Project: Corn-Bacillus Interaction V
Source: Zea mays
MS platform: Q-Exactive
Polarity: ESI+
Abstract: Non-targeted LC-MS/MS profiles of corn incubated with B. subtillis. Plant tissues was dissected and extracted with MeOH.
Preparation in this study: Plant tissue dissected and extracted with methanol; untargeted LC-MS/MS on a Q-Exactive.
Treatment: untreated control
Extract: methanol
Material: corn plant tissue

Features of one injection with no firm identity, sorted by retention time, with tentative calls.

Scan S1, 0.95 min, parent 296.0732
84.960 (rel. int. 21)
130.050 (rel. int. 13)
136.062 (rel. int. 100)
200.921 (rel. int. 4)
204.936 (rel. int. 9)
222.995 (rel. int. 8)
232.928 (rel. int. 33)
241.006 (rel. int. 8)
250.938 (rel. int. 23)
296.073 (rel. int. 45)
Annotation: Fragments with one fitting formula: 136.062 C5H6N5+, 130.050 C5H8NO3+. Formula: undetermined. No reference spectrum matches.

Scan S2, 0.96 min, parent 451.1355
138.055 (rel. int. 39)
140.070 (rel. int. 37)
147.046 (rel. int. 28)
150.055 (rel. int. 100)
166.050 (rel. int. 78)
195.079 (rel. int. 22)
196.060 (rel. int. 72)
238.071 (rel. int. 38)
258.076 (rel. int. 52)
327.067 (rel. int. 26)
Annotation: Fragments with one fitting formula: 138.055 C7H8NO2+. Formula: undetermined. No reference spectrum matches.

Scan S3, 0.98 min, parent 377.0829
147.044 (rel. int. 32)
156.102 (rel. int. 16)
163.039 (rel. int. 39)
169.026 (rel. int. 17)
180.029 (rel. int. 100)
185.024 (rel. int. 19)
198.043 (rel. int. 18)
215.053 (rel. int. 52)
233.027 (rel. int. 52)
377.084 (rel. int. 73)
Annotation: Fragments with one fitting formula: 156.102 C8H14NO2+. Formula: undetermined. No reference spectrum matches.

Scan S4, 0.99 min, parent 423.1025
128.108 (rel. int. 17)
138.056 (rel. int. 29)
139.039 (rel. int. 44) <C7H7O3+>
140.068 (rel. int. 45)
163.041 (rel. int. 20)
166.050 (rel. int. 100) <C8H8NO3+>
175.077 (rel. int. 9)
196.062 (rel. int. 9)
203.073 (rel. int. 24) <C15H9N+•>
258.079 (rel. int. 10) <C17H10N2O+•>
Annotation: [2M+H]+ of C9H9NO5; best candidate, uncertain: DIMBOA, COc1ccc2c(c1)OC(O)C(=O)N2O. This ion alone may not settle the call. (p = 0.65)

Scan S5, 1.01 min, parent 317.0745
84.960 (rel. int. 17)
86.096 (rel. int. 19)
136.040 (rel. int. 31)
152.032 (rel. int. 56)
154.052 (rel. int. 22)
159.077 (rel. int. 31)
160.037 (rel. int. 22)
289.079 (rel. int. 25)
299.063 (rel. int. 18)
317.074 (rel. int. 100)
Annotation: Precursor loses H2O to 299.063, CO to 289.079. Fragments with one fitting formula: 159.077 C6H11N2O3+, 86.096 C5H12N+. Formula: undetermined. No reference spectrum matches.

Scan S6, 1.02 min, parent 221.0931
119.049 (rel. int. 34) <C8H7O+ (loss of C3H6N2O2)>
120.081 (rel. int. 28) <C8H10N+ (loss of C3H3NO3)>
147.046 (rel. int. 28)
161.060 (rel. int. 26) <C10H9O2+ (loss of CH4N2O)>
163.039 (rel. int. 21) <C9H7O3+ (loss of C2H6N2)>
176.073 (rel. int. 18)
178.123 (rel. int. 33)
204.066 (rel. int. 100) <C11H10NO3+ (loss of NH3)>
204.105 (rel. int. 33)
221.092 (rel. int. 70) <C11H13N2O3+ precursor>
Annotation: Ion formula probably C11H13N2O3+. (p = 0.78).
Chance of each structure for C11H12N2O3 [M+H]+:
0.22 5-hydroxy-l-tryptophan, NC(Cc1c[nH]c2ccc(O)cc12)C(=O)O
0.78 none of these

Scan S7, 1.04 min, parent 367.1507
130.067 (rel. int. 21)
144.081 (rel. int. 20) <C10H10N+>
146.060 (rel. int. 29) <C9H8NO+>
156.081 (rel. int. 28) <C11H10N+>
188.071 (rel. int. 65) <C11H10NO2+ (loss of C6H13NO5)>
229.097 (rel. int. 100) <C13H13N2O2+ (loss of C4H10O5)>
258.112 (rel. int. 24) <C15H16NO3+ (loss of C2H7NO4)>
331.128 (rel. int. 20) <C17H19N2O5+ (loss of 2 H2O)>
332.119 (rel. int. 39)
349.139 (rel. int. 44) <C17H21N2O6+ (loss of H2O)>
Annotation: Likely 1-beta-D-Glucopyranosyl-L-tryptophan, NC(Cc1cn(C2OC(CO)C(O)C(O)C2O)c2ccccc12)C(=O)O or a close isomer (C17H22N2O7, [M+H]+). (p = 0.85).
Chance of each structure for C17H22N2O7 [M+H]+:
0.30 Tryptophan 2-C-mannoside, NC(Cc1c(C2OC(CO)C(O)C(O)C2O)[nH]c2ccccc12)C(=O)O
0.22 1-beta-D-Glucopyranosyl-L-tryptophan, NC(Cc1cn(C2OC(CO)C(O)C(O)C2O)c2ccccc12)C(=O)O
0.03 O=C(O)C1Cc2c([nH]c3ccccc23)C(C(O)C(O)C(O)C(O)CO)N1
0.45 none of these

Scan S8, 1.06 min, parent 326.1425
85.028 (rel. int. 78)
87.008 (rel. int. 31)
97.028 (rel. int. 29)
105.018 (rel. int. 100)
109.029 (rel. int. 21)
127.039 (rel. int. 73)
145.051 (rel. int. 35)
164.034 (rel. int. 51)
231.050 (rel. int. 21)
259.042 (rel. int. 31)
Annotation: Fragments with one fitting formula: 127.039 C6H7O3+, 109.029 C6H5O2+, 105.018 C3H5O4+, 97.028 C5H5O2+, 87.008 C3H3O3+, 85.028 C4H5O2+. Formula candidates: C16H24NO4S+, score 0.16. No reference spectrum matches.
